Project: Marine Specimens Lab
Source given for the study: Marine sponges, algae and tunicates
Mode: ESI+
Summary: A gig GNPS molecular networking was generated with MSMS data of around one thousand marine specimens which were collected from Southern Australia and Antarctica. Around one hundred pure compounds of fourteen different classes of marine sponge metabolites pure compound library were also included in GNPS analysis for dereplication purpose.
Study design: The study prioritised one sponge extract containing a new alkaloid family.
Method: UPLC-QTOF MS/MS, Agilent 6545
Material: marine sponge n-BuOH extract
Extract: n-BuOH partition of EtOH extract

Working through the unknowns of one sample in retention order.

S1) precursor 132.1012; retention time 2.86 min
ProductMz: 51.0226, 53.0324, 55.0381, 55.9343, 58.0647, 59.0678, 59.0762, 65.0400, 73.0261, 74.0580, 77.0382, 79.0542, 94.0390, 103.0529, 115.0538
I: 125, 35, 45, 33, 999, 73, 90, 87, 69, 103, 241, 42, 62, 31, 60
assignment: C4H3+, -, -, -, C3H8N+, -, -, C5H5+, -, -, -, C6H7+, -, -, -
What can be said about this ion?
Composition C6H14NO2+; not identified further. This scan alone may not settle the call. Estimated probability 0.98.
Chance of each structure: Alanine betaine, CC(C(=O)[O-])[N+](C)(C)C as [M+H]+ (0.26); (2-methoxy-2-oxoethyl)-trimethylazanium, COC(=O)C[N+](C)(C)C as [M]+ (0.05); Beta-alanine betaine, C[N+](C)(C)CCC(=O)[O-] as [M+H]+ (0.04); (3-hydroxy-2-oxopropyl)-trimethylazanium, C[N+](C)(C)CC(=O)CO as [M]+ (0.03); none of these (0.62)

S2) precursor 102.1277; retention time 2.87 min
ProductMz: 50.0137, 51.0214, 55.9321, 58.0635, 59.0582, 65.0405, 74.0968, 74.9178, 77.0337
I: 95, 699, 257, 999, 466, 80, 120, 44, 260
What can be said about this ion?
Composition C6H16N+; not identified further. This scan alone may not settle the call. Some main peaks are unassigned, so the spectrum may be mixed.

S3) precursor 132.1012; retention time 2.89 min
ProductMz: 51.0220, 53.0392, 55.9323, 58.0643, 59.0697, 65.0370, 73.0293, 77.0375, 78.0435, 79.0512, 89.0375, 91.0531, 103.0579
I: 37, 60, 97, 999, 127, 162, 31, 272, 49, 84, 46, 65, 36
assignment: -, C4H5+, -, C3H8N+, -, C5H5+, -, -, -, -, -, -, -
Annotation?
Composition C6H14NO2+; not identified further. This scan alone may not settle the call. Estimated probability 0.98.
Chance of each structure: Alanine betaine, CC(C(=O)[O-])[N+](C)(C)C as [M+H]+ (0.26); (2-methoxy-2-oxoethyl)-trimethylazanium, COC(=O)C[N+](C)(C)C as [M]+ (0.05); Beta-alanine betaine, C[N+](C)(C)CCC(=O)[O-] as [M+H]+ (0.04); (3-hydroxy-2-oxopropyl)-trimethylazanium, C[N+](C)(C)CC(=O)CO as [M]+ (0.03); none of these (0.62)

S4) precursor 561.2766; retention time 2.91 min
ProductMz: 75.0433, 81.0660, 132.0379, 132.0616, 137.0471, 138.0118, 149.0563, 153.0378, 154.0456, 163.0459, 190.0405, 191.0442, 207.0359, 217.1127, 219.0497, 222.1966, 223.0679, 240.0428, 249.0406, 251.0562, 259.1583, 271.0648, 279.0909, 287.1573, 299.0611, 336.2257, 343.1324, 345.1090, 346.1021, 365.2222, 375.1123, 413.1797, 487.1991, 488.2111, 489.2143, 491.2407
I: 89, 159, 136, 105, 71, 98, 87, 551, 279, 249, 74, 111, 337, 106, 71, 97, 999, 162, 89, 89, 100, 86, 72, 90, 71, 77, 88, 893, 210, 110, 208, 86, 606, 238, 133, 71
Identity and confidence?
Small ions: 75.0433 C3H7O2+.

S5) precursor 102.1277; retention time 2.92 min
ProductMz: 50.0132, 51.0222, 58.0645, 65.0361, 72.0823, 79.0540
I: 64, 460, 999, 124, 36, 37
assignment: -, -, C3H8N+, -, -, -
Best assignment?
Likely Triethylamine, CCN(CC)CC (C6H15N, [M+H]+). Class: Organonitrogen compounds. Estimated probability 0.76.
Chance of each structure for C6H15N [M+H]+: Triethylamine, CCN(CC)CC (0.76); none of these (0.24)

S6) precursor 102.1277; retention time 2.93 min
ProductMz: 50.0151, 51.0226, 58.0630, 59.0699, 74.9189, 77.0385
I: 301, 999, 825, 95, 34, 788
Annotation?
Composition C6H16N+; not identified further. This scan alone may not settle the call. Some main peaks are unassigned, so the spectrum may be mixed.

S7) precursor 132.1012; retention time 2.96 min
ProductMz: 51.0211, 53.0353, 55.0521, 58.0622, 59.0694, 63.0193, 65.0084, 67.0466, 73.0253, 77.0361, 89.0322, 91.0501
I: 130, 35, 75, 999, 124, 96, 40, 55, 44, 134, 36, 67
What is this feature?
Tentative composition C6H14NO2+. This scan alone may not settle the call. Some main peaks are unassigned, so the spectrum may be mixed.

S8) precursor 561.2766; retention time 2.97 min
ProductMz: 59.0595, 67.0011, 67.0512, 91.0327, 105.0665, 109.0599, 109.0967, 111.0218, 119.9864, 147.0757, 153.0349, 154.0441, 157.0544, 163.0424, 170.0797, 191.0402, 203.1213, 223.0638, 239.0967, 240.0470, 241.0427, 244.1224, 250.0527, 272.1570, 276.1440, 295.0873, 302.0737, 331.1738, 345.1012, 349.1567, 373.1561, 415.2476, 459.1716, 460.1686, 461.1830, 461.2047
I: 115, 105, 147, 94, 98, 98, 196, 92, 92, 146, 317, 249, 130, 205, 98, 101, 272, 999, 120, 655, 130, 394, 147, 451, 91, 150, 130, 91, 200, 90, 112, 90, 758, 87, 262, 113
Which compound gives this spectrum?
Small ions: 59.0595 C2H7N2+.

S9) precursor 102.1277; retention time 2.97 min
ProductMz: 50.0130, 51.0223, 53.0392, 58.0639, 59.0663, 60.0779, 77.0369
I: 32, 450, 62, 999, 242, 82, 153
assignment: -, -, -, C3H8N+, -, -, -
Annotation?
C6H16N+; most likely C6H15N as [M+H]+. No structure assigned. Class: Organonitrogen compounds. Estimated probability 0.85.
Chance of each structure: Triethylamine, CCN(CC)CC as [M+H]+ (0.41); trimethyl(propyl)azanium, CCC[N+](C)(C)C as [M]+ (0.06); N,N-dimethylbutylamine, CCCCN(C)C as [M+H]+ (0.05); hexylamine, CCCCCCN as [M+H]+ (0.03); none of these (0.45)

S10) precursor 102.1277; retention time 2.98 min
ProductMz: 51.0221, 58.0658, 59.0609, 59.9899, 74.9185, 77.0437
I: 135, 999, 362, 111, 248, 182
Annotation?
C6H16N+; most likely C6H15N as [M+H]+. No structure assigned.

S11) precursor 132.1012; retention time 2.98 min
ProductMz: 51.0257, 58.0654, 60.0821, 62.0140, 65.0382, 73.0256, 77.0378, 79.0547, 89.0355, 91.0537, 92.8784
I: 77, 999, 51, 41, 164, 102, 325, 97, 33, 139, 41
assignment: -, C3H8N+, C3H10N+, -, C5H5+, -, -, C6H7+, -, -, -
Identity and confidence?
Composition C6H14NO2+; not identified further. This scan alone may not settle the call. Estimated probability 0.98.
Chance of each structure: (3-hydroxy-2-oxopropyl)-trimethylazanium, C[N+](C)(C)CC(=O)CO as [M]+ (0.04); Alanine betaine, CC(C(=O)[O-])[N+](C)(C)C as [M]+ (0.04); (2-methoxy-2-oxoethyl)-trimethylazanium, COC(=O)C[N+](C)(C)C as [M]+ (0.03); none of these (0.89)

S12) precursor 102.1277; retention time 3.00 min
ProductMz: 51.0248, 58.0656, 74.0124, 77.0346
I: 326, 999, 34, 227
assignment: -, C3H8N+, -, -
Annotation?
C6H16N+; most likely C6H15N as [M+H]+. No structure assigned. Class: Organonitrogen compounds. This scan alone may not settle the call. Estimated probability 0.87.
Chance of each structure for C6H15N [M+H]+: Triethylamine, CCN(CC)CC (0.31); 1,3-Dimethylbutylamine, CC(C)CC(C)N (0.10); N,N-dimethylbutylamine, CCCCN(C)C (0.08); none of these (0.51)

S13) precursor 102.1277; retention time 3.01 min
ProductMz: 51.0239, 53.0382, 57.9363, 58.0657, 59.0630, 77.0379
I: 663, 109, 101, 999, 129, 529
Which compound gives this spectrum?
C6H16N+; most likely C6H15N as [M+H]+. No structure assigned.

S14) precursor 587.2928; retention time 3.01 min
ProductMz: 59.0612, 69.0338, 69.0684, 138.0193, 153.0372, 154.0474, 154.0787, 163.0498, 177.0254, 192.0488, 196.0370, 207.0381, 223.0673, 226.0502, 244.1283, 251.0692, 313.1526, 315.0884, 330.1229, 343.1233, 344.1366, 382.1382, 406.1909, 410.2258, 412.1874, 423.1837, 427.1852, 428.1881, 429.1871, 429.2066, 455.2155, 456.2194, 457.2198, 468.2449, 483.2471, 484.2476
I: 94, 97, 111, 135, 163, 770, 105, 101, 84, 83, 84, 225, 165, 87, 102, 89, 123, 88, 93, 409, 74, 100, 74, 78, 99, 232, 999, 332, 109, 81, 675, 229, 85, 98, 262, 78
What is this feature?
Small ions: 69.0684 C5H9+, 59.0612 C2H7N2+.

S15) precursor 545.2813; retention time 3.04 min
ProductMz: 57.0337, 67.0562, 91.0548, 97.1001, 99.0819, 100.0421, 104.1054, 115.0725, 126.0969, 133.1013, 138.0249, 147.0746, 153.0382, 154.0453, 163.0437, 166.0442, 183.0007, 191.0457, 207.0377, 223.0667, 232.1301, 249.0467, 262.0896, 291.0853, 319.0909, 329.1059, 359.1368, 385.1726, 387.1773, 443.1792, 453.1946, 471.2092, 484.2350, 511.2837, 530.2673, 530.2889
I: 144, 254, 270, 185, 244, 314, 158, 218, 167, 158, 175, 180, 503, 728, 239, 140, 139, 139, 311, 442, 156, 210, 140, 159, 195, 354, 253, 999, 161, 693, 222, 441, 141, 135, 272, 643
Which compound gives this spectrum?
Small ions: 133.1013 C10H13+, 104.1054 C5H14NO+, 97.1001 C7H13+, 91.0548 C7H7+, 57.0337 C3H5O+.

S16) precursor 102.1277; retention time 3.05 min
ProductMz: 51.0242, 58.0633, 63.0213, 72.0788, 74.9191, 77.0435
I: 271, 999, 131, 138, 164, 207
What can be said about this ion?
Composition C6H16N+; not identified further. This scan alone may not settle the call. Some main peaks are unassigned, so the spectrum may be mixed.
